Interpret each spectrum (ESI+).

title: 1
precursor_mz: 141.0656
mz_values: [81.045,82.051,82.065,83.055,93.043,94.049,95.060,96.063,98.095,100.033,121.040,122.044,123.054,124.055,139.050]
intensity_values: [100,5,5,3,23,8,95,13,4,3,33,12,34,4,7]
assignment: ["C4H5N2+ loss of C2H4O2",null,"C5H8N+ loss of CHNO2",null,null,null,"C5H7N2+ loss of CH2O2",null,null,null,null,null,null,null,null]
Annotation: C6H9N2O2+; most likely C6H8N2O2 as [M+H]+. No structure assigned. This scan alone may not settle the call. RT 19 s.
Chance of each structure for C6H8N2O2 [M+H]+: imidazole propionate, O=C(O)CCc1c[nH]cn1 (0.32); 1-hydroxy-3-(1H-imidazol-4-yl)propan-2-one, O=C(CO)Cc1c[nH]cn1 (0.03); other (0.65)

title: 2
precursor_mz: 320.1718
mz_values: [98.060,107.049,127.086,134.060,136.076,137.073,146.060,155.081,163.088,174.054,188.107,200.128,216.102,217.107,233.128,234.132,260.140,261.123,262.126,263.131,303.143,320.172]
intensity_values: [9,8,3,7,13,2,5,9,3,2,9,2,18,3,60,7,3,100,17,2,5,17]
assignment: ["C5H8NO+","C7H7O+",null,"C8H8NO+","C8H10NO+",null,"C9H8NO+","C7H11N2O2+",null,null,"C12H14NO+",null,"C13H14NO2+",null,"C13H17N2O2+ loss of C2H5N3O",null,null,"C14H17N2O3+ loss of CH5N3",null,null,null,"precursor"]
Annotation: [M+H]+ of C15H21N5O3; a weak lead is N=C(N)NCCCC1NC(=O)C(Cc2ccc(O)cc2)NC1=O or something close to it. RT 25 s.
Chance of each structure for C15H21N5O3 [M+H]+: N=C(N)NCCCC1NC(=O)C(Cc2ccc(O)cc2)NC1=O (0.66); other (0.34)

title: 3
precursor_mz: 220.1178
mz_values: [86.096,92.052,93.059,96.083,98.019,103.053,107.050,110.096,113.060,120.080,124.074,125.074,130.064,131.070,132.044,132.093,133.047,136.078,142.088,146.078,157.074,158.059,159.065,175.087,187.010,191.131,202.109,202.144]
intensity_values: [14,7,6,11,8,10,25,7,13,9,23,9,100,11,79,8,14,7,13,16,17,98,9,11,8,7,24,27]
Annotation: Ion formula C9H18NO5+; adduct and structure open. This scan alone may not settle the call. RT 31 s.

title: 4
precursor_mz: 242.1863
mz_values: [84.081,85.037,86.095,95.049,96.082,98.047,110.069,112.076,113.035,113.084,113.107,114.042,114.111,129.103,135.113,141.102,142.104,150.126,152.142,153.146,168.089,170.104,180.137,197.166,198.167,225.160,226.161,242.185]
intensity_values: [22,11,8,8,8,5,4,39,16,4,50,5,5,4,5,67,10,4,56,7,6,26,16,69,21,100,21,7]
assignment: ["C5H10N+",null,"C5H12N+","C6H7O+",null,null,null,"C6H10NO+",null,null,"C6H13N2+",null,null,null,"C5H15N2O2+","C7H13N2O+",null,null,null,null,null,null,null,null,null,"C12H21N2O2+ loss of NH3",null,"precursor"]
Annotation: C12H24N3O2+; most likely C12H23N3O2 as [M+H]+. No structure assigned. RT 33 s.
Chance of each structure for C12H23N3O2 [M+H]+: 3-(4-aminobutyl)-6-(2-methylpropyl)piperazine-2,5-dione, CC(C)CC1NC(=O)C(CCCCN)NC1=O (0.25); 3-(4-aminobutyl)-6-[(2S)-butan-2-yl]piperazine-2,5-dione, CCC(C)C1NC(=O)C(CCCCN)NC1=O (in silico) (0.06); other (0.69)

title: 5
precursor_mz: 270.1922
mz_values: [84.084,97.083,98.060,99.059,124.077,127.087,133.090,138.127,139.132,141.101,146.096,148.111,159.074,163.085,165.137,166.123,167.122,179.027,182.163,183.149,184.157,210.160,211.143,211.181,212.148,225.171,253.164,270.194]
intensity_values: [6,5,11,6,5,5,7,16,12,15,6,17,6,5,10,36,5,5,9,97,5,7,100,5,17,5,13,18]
assignment: [null,null,"C5H8NO+",null,null,"C6H11N2O+",null,"C9H16N+",null,null,"C10H12N+","C10H14N+",null,null,null,"C10H16NO+",null,null,null,"C10H19N2O+ loss of C2H5N3O",null,"C11H20N3O+ loss of CH4N2O","C11H19N2O2+ loss of CH5N3",null,null,"C11H21N4O+ loss of CH3NO",null,"precursor"]
Annotation: [M+H]+ of C12H23N5O2; a weak lead is cyclo(L-Leu-Arg), CC(C)CC1NC(=O)C(CCCNC(=N)N)NC1=O or something close to it. Likely class: Carboxylic acids and derivatives. RT 39 s.
Chance of each structure for C12H23N5O2 [M+H]+: cyclo(L-Leu-Arg), CC(C)CC1NC(=O)C(CCCNC(=N)N)NC1=O (0.40); CCC(C)C1NC(=O)C(CCCNC(=N)N)NC1=O (in silico) (0.06); other (0.54)

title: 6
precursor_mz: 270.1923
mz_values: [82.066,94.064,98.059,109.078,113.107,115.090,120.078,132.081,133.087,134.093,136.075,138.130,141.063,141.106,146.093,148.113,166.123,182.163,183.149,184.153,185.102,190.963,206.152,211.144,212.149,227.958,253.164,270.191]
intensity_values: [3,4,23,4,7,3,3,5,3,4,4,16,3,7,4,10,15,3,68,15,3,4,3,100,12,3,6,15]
assignment: [null,null,"C5H8NO+",null,"C6H13N2+",null,null,"C9H10N+",null,null,null,null,null,null,null,null,"C10H16NO+",null,"C10H19N2O+ loss of C2H5N3O",null,null,null,null,"C11H19N2O2+ loss of CH5N3",null,null,null,"precursor"]
Annotation: [M+H]+ of C12H23N5O2; a weak lead is cyclo(L-Leu-Arg), CC(C)CC1NC(=O)C(CCCNC(=N)N)NC1=O or something close to it. Likely class: Carboxylic acids and derivatives. RT 41 s.
Chance of each structure for C12H23N5O2 [M+H]+: cyclo(L-Leu-Arg), CC(C)CC1NC(=O)C(CCCNC(=N)N)NC1=O (0.60); CCC(C)C1NC(=O)C(CCCNC(=N)N)NC1=O (in silico) (0.05); other (0.35)

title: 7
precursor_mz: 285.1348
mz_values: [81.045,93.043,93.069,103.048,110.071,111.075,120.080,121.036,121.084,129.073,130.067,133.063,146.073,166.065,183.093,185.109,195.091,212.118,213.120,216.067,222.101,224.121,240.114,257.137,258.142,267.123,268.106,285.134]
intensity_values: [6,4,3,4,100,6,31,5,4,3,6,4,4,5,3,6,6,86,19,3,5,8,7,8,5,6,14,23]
assignment: ["C4H5N2+",null,null,null,"C5H8N3+",null,"C8H10N+",null,null,null,null,null,null,"C12H8N+",null,null,"C13H11N2+ loss of C2H6N2O2","C13H14N3+ loss of C2H3NO2",null,null,null,null,null,null,null,"C15H15N4O+ loss of H2O",null,"precursor"]
Annotation: C15H17N4O2+; most likely C15H16N4O2 as [M+H]+. No structure assigned. This scan alone may not settle the call. RT 45 s.
Chance of each structure for C15H16N4O2 [M+H]+: CYCLO(-HIS-PHE), O=C1NC(Cc2cnc[nH]2)C(=O)NC1Cc1ccccc1 (0.29); other (0.71)

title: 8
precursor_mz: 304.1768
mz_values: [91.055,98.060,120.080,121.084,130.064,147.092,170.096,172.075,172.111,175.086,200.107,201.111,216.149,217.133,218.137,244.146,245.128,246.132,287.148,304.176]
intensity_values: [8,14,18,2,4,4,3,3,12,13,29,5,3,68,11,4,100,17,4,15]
assignment: ["C7H7+","C5H8NO+","C8H10N+",null,"C9H8N+",null,null,null,"C12H14N+","C10H11N2O+","C13H14NO+",null,null,"C13H17N2O+ loss of C2H5N3O",null,null,"C14H17N2O2+ loss of CH5N3",null,null,"precursor"]
Annotation: Likely N=C(N)NCCCC1NC(=O)C(Cc2ccccc2)NC1=O or a close isomer (C15H21N5O2, [M+H]+). Likely class: Carboxylic acids and derivatives. RT 45 s.
Chance of each structure for C15H21N5O2 [M+H]+: N=C(N)NCCCC1NC(=O)C(Cc2ccccc2)NC1=O (0.79); other (0.21)

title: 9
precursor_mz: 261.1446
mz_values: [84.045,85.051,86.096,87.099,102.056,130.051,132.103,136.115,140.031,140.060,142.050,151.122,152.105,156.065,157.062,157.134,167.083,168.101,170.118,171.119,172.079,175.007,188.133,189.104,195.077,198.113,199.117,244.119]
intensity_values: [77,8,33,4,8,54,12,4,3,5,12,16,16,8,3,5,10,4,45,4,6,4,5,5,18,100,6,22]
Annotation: Ion formula C11H21N2O5+; adduct and structure open. This scan alone may not settle the call. RT 49 s.

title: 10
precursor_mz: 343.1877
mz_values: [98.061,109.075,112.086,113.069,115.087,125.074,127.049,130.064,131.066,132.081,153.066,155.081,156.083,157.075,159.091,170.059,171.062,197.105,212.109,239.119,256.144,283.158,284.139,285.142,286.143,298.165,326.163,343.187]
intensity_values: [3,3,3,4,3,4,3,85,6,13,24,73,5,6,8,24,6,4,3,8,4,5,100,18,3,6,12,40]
assignment: [null,null,null,null,null,null,null,"C9H8N+",null,"C9H10N+","C7H9N2O2+","C7H11N2O2+",null,"C10H9N2+","C10H11N2+","C11H8NO+",null,null,null,null,"C15H18N3O+ loss of C2H5N3O",null,"C16H18N3O2+ loss of CH5N3",null,null,"C16H20N5O+ loss of CH3NO",null,"precursor"]
Annotation: [M+H]+ of C17H22N6O2; a weak lead is NC(N)=NCCCC1NC(=O)C(Cc2c[nH]c3ccccc23)NC1=O or something close to it. Likely class: Indoles and derivatives. RT 55 s.
Chance of each structure for C17H22N6O2 [M+H]+: NC(N)=NCCCC1NC(=O)C(Cc2c[nH]c3ccccc23)NC1=O (0.54); other (0.46)

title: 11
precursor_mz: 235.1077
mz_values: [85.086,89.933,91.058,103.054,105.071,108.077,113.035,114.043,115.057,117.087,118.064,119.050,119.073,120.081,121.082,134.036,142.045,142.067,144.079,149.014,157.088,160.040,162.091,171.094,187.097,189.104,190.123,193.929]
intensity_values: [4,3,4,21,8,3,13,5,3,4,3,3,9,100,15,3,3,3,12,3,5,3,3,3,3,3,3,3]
assignment: [null,null,null,"C8H7+",null,null,"C4H5N2O2+",null,null,null,null,null,null,"C8H10N+",null,null,null,null,null,null,null,null,null,null,null,null,null,null]
Annotation: Ion formula probably C12H15N2O3+. Another ion of the same compound would help confirm this. RT 57 s.

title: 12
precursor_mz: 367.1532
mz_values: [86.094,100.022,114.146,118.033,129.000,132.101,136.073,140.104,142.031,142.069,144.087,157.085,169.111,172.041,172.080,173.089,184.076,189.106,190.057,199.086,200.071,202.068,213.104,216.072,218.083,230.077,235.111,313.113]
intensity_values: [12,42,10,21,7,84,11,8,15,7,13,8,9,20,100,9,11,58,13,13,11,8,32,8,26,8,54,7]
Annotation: Losses from the precursor: C5H8O4 to 235.111. Low-mass fragments fit 157.085 C8H13O3+. RT 60 s.

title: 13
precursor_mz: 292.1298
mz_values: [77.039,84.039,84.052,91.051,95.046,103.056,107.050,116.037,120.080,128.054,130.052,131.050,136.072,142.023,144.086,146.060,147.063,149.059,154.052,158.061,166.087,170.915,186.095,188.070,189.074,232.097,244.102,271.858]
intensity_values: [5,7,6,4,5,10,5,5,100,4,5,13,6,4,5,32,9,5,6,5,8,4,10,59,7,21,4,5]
assignment: ["C6H5+",null,null,"C2H7N2O2+",null,null,null,null,"C8H10N+",null,null,null,"C3H10N3O3+",null,null,"C9H8NO+",null,"C9H9O2+",null,null,null,null,null,"C11H10NO2+",null,"C13H14NO3+ loss of CH4N2O",null,null]
Annotation: C14H18N3O4+; most likely C14H17N3O4 as [M+H]+. No structure assigned. This scan alone may not settle the call. RT 80 s.

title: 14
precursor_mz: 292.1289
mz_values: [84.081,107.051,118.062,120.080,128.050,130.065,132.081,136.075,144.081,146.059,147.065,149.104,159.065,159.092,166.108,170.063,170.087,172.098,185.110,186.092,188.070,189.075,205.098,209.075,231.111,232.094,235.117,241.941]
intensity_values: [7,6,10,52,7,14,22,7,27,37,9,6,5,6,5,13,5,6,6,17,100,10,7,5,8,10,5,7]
assignment: ["C5H10N+",null,null,"C8H10N+","C9H6N+","C9H8N+","C9H10N+","C8H10NO+","C10H10N+","C9H8NO+",null,null,"C7H11O4+","C10H11N2+",null,null,null,null,null,"C12H12NO+","C11H10NO2+",null,null,null,null,null,null,null]
Annotation: [M+H]+ of C14H17N3O4; a weak lead is NC(CO)C(=O)NC(Cc1c[nH]c2ccccc12)C(=O)O or something close to it. Likely class: Carboxylic acids and derivatives. RT 81 s.
Chance of each structure for C14H17N3O4 [M+H]+: NC(CO)C(=O)NC(Cc1c[nH]c2ccccc12)C(=O)O (0.63); other (0.37)

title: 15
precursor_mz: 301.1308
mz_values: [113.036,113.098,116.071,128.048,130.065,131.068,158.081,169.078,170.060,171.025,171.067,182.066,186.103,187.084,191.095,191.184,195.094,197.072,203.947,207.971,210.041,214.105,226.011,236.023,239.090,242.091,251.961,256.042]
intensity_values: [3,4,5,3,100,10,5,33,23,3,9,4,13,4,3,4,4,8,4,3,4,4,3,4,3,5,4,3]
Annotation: Low-mass fragments fit 158.081 C7H12NO3+, 130.065 C9H8N+. Possible markers: 130.065 (indole methylene). RT 83 s.

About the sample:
Species: Mus musculus
MS platform: impact
Extract: methanol-water (1:1)
Material: caecum tissue
Health: healthy
Method: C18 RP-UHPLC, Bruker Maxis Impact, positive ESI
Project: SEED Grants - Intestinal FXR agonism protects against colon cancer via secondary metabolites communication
